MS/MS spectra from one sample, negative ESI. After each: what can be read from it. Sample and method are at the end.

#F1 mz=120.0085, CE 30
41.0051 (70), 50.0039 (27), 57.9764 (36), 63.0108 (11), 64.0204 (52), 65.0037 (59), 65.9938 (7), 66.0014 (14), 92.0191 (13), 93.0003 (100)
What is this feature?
Fragment formulas: 65.0037 C4HO-, 64.0204 C4H2N-, 50.0039 C3N-. Ion C6H2NO2-, likely [M-H]- of C6H3NO2; structure open. Much of the strong signal is not assigned to this ion. It comes off at 27 s.

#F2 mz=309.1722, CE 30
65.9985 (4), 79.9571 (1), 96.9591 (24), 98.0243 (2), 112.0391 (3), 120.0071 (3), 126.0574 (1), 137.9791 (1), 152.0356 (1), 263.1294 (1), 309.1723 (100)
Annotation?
[M-H]- of C14H30O5S; probably C12-ae1s (tentative), CCCCCCCCCCCCOCCOS(=O)(=O)O or a near isomer. It comes off at 26 s.
Candidates for C14H30O5S [M-H]-, with the chance of each: 0.79 C12-ae1s (tentative), CCCCCCCCCCCCOCCOS(=O)(=O)O; 0.21 something else

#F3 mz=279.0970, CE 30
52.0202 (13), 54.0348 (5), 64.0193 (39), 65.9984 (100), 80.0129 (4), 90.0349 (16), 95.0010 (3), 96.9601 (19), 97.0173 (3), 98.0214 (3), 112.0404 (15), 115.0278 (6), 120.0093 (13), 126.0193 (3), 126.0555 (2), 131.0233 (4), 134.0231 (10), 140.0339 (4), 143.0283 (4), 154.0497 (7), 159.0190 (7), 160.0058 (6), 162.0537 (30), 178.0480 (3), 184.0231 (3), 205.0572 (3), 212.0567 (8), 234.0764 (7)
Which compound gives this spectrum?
Peaks explained: 65.9984 C3NO-, 64.0193 C4H2N-. Ion C13H15N2O5-, likely [M-H]- of C13H16N2O5; structure open. It comes off at 26 s.

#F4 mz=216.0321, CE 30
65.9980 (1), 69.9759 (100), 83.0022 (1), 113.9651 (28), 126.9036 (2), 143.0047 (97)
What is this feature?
Peaks explained: 113.9651 C3NO2S-, 69.9759 C2NS-. Tentative composition C8H10NO4S-. It comes off at 27 s.

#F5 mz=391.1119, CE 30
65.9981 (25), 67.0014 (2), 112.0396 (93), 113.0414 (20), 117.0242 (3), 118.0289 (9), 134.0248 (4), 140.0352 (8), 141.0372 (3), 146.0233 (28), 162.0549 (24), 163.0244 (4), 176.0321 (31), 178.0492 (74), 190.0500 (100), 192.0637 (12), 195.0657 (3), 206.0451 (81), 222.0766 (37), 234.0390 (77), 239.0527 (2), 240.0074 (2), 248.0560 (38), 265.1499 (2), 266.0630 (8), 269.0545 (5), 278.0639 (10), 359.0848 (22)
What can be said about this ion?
Main product ions: 206.0451 C10H8NO4-, 190.0500 C10H8NO3-, 112.0396 C5H6NO2-. Ion C18H19N2O8-, likely [M-H]- of C18H20N2O8; structure open. It comes off at 24 s.

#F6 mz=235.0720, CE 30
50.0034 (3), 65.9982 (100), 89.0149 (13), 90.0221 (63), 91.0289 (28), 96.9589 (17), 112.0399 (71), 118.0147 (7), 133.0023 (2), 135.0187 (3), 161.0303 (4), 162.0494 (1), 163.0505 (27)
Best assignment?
Assigned ions: 112.0399 C5H6NO2-, 65.9982 C3NO-. Tentative composition C11H11N2O4-. Class: Carboxylic acids and derivatives. It comes off at 26 s.

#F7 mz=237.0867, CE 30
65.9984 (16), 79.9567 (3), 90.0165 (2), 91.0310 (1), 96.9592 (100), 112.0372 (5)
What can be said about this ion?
The ion is C11H13N2O4-. A better scan would help confirm this. Much of the strong signal is not assigned to this ion. It comes off at 26 s.

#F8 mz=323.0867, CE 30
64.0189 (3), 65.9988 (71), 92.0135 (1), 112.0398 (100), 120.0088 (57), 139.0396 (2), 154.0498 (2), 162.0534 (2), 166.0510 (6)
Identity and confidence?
Tentative composition C14H15N2O7-. It comes off at 26 s.

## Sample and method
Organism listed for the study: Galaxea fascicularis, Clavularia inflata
Mass spectrometer: ABI Sciex 6600 TripleTOF
Study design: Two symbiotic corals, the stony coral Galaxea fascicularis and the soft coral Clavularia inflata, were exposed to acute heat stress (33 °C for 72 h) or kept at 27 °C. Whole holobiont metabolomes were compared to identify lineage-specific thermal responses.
Treatment: heat stress (33 °C)
Method: HILIC, negative mode
Material: whole coral holobiont
Time: 72 h
Run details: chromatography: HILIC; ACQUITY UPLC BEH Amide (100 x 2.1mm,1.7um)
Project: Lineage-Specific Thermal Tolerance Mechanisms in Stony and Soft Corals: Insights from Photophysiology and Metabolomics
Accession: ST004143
